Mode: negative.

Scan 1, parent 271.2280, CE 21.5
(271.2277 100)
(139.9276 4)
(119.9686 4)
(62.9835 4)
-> Best ion formula, uncertain: C16H31O3-. RT 0.7 min.

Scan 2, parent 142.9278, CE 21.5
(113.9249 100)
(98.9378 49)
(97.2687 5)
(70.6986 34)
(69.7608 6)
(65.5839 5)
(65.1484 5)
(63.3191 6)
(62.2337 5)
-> Likely inorganic or metal-containing ion. This scan alone may not settle the call. RT 0.8 min.

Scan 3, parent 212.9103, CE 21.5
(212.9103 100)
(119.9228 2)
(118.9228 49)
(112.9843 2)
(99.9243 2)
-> Likely inorganic or metal-containing ion. RT 0.8 min.

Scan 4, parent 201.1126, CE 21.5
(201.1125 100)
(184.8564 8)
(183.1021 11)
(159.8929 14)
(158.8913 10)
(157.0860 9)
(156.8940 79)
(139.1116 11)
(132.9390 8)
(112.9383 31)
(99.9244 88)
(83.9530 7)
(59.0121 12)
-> Best ion formula, uncertain: C10H17O4-. This scan alone may not settle the call. The spectrum may be mixed. RT 0.8 min.

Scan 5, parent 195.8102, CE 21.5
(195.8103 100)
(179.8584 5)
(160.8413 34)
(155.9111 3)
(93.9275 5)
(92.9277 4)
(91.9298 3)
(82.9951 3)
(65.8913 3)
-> Likely inorganic or metal-containing ion. RT 0.8 min.

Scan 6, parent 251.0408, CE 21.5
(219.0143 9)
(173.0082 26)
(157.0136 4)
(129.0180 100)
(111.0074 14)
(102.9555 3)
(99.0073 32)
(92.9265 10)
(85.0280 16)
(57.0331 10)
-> Ion formula C8H11O9-; adduct and structure open. RT 0.8 min.

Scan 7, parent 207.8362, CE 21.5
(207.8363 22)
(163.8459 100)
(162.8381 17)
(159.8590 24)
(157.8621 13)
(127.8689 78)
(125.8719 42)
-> Likely inorganic or metal-containing ion. RT 0.8 min.

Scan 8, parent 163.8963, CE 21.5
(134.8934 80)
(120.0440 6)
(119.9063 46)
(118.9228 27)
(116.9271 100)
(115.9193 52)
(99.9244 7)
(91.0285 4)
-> Likely inorganic or metal-containing ion. RT 0.8 min.

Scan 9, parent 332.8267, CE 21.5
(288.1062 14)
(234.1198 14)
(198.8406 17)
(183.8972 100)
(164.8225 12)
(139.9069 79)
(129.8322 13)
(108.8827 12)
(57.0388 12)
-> Likely inorganic or metal-containing ion. RT 0.8 min.

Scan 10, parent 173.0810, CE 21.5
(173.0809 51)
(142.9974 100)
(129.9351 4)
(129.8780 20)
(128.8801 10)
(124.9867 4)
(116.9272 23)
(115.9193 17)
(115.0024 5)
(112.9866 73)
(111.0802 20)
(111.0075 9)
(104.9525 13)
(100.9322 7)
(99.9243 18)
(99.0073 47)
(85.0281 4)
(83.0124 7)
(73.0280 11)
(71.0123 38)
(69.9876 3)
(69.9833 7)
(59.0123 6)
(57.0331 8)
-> Likely inorganic or metal-containing ion. This scan alone may not settle the call. The spectrum may be mixed. RT 0.8 min.

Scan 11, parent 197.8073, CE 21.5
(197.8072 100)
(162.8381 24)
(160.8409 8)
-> Likely inorganic or metal-containing ion. This scan alone may not settle the call. RT 0.8 min.

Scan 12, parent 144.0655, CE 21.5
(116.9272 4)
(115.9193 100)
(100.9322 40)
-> Likely inorganic or metal-containing ion. RT 0.8 min.

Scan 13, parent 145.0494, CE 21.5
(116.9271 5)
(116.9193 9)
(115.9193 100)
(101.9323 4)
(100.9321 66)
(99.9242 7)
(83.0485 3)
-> Likely inorganic or metal-containing ion. The spectrum may be mixed. RT 0.8 min.

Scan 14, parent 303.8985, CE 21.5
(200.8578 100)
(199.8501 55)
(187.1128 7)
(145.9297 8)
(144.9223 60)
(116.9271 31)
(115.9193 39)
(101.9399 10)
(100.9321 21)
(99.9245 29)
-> Likely inorganic or metal-containing ion. RT 0.8 min.

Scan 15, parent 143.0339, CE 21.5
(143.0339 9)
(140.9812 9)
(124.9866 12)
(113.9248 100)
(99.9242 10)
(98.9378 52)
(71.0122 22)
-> Likely inorganic or metal-containing ion. The spectrum may be mixed. RT 0.8 min.

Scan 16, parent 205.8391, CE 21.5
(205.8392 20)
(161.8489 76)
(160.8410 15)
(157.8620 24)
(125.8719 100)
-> Likely inorganic or metal-containing ion. RT 0.8 min.

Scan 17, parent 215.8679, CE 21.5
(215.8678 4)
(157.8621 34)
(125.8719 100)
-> Likely inorganic or metal-containing ion. This scan alone may not settle the call. RT 0.8 min.

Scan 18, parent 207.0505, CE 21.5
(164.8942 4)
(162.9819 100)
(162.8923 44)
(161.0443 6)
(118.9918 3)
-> Likely inorganic or metal-containing ion. The spectrum may be mixed. RT 0.8 min.

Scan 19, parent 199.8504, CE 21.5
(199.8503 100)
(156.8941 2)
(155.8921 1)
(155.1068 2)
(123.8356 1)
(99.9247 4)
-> Likely inorganic or metal-containing ion. RT 0.8 min.

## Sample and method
Organism or sample type: Solanum lycopersicum
MS platform: Thermo Q Exactive Plus Orbitrap
Treatment: control (no waterlogging)
Method: C30 reversed phase, negative mode
Extract: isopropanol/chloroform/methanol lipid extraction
Strain: Moneymaker
Material: roots
This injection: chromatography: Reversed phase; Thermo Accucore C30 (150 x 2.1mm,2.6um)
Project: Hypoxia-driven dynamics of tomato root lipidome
